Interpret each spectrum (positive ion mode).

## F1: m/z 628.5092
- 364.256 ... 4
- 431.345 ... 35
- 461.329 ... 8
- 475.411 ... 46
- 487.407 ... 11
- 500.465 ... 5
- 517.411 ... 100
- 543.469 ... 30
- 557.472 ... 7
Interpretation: Likely inorganic or metal-containing ion. A better scan would help confirm this. RT 35.0 min.

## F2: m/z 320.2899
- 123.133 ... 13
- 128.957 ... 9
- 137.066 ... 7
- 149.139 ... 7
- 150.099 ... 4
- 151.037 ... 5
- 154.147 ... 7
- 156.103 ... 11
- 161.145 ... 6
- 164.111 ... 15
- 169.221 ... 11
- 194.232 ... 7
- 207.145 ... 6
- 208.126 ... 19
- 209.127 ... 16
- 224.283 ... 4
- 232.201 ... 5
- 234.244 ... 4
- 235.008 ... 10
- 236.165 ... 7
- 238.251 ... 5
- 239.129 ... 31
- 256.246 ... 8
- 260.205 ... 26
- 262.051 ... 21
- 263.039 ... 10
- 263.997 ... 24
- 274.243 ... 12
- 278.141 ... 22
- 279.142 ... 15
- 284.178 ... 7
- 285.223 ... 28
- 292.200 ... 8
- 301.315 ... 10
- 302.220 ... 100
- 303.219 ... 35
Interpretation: Tentative composition C19H39NNaO+. This ion alone may not settle the call. Some main peaks are unassigned, so the spectrum may be mixed. RT 35.0 min.

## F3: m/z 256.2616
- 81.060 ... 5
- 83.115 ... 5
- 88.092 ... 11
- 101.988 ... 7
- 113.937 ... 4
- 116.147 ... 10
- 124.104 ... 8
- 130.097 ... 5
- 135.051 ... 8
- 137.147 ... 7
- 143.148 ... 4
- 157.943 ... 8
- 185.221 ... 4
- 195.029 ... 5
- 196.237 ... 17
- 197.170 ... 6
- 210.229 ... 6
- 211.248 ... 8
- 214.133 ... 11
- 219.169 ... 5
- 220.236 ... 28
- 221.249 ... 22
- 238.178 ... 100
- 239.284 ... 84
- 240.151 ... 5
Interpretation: Tentative composition C16H34NO+. Some main peaks are unassigned, so the spectrum may be mixed. RT 35.1 min.

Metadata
Source: Homo sapiens
Instrument: LTQ Orbitrap Velos
Preparation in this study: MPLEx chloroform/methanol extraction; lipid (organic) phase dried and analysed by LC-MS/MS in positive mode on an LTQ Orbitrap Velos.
Method: lipidomics, positive mode
Material: Calu-3 2B4 cells
Treatment: MERS-CoV expressing RFP infection
Time: 18 hours
Title: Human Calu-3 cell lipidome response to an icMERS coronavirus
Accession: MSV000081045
